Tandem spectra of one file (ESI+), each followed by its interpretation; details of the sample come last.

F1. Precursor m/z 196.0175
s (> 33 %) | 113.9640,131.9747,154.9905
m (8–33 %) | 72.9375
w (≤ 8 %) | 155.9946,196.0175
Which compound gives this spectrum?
Likely inorganic or metal-containing ion. (p = 0.80). Retention time: 438 s.

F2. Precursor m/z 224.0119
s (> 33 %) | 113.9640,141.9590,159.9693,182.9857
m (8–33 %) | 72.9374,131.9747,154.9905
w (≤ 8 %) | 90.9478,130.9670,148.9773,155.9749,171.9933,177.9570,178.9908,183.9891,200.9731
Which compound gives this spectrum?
Likely inorganic or metal-containing ion. (p = 0.80). Retention time: 439 s.

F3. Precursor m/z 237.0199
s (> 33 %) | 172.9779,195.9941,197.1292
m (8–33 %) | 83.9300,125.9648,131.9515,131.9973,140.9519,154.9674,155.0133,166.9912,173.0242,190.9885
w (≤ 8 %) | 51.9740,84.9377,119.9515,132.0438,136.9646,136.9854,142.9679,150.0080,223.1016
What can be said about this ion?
Likely metal adduct ion. (p = 0.66). Retention time: 441 s.

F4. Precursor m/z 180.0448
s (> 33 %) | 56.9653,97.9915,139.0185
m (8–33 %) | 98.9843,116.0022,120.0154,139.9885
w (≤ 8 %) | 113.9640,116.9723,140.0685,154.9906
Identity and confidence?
Probably not a sample metabolite as such: calcium adduct ion, CaC6H10N3O+. A better scan would help confirm this. (p = 0.72). Retention time: 438 s.

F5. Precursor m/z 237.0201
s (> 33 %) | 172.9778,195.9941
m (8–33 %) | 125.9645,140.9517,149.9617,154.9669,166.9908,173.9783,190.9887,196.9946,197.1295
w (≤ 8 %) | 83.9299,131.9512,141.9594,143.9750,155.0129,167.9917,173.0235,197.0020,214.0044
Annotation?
Likely metal adduct ion. (p = 0.66). Retention time: 431 s.

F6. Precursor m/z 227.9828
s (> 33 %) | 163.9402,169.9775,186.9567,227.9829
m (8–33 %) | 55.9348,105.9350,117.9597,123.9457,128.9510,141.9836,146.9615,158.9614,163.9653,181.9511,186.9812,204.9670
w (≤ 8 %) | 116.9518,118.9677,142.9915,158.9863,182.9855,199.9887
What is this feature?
Likely inorganic or metal-containing ion. (p = 0.80). Retention time: 430 s.

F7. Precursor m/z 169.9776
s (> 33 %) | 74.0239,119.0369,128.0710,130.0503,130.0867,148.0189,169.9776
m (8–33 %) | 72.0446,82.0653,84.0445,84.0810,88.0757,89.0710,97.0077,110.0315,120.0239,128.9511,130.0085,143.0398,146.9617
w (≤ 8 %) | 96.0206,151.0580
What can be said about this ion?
Small ions: 74.0239 C2H4NO2+. No formula scored well. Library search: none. Retention time: 434 s.

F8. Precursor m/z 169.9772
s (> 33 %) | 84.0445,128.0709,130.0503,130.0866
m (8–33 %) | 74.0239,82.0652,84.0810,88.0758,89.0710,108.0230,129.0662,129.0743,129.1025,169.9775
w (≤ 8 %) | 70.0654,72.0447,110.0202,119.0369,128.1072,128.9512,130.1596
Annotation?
Small ions: 74.0239 C2H4NO2+. No formula scored well. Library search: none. Retention time: 424 s.

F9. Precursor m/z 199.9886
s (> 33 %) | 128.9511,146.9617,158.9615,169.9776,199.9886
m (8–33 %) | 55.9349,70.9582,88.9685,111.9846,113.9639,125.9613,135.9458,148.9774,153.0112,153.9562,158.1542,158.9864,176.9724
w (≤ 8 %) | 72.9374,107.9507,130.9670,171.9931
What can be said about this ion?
Likely inorganic or metal-containing ion. (p = 0.80). Retention time: 439 s.

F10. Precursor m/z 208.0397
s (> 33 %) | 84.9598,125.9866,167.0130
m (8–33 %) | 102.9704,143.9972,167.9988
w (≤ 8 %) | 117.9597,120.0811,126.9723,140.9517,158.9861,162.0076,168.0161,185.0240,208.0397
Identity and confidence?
Probably not a sample metabolite as such: calcium adduct ion, CaC7H10N3O2+. (p = 0.60). Retention time: 422 s.

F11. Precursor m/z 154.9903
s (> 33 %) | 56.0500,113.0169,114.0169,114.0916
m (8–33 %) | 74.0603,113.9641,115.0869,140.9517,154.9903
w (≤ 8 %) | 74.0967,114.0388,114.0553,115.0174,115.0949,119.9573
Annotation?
No formula scored well. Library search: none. Retention time: 433 s.

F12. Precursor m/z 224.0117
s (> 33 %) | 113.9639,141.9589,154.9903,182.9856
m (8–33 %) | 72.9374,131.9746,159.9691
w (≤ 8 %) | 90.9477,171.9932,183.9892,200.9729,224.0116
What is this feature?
Likely inorganic or metal-containing ion. (p = 0.80). Retention time: 429 s.

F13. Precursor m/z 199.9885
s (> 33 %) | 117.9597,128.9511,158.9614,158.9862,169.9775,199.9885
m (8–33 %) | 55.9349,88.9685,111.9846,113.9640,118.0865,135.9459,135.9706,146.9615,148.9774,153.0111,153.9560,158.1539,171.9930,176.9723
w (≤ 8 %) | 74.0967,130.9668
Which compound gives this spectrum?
Likely inorganic or metal-containing ion. (p = 0.80). Retention time: 427 s.

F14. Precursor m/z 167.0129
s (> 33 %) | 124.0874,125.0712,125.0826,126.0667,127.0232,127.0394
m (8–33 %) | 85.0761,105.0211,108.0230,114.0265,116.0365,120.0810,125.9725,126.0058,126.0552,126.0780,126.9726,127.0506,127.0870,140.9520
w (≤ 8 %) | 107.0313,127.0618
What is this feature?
No formula scored well. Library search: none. Retention time: 422 s.

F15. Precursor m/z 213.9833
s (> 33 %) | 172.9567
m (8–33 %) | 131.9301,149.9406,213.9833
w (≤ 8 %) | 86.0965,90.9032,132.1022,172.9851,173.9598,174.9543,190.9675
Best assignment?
Likely inorganic or metal-containing ion. (p = 0.80). Retention time: 419 s.

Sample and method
Species: Staphylococcus aureus
Instrument: Q Exactive
Preparation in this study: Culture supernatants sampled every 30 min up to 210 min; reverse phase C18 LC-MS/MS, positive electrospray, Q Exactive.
Study design: Exometabolomics of Staphylococcus aureus USA300 grown in two media, RPMI with 10% LB and cation-adjusted Mueller-Hinton broth, sampled over a time course.
Sample metadata: method: C18 reverse phase, positive mode, Q Exactive; medium: cation-adjusted Mueller-Hinton broth; time: 180 min; material: culture supernatant
Dataset: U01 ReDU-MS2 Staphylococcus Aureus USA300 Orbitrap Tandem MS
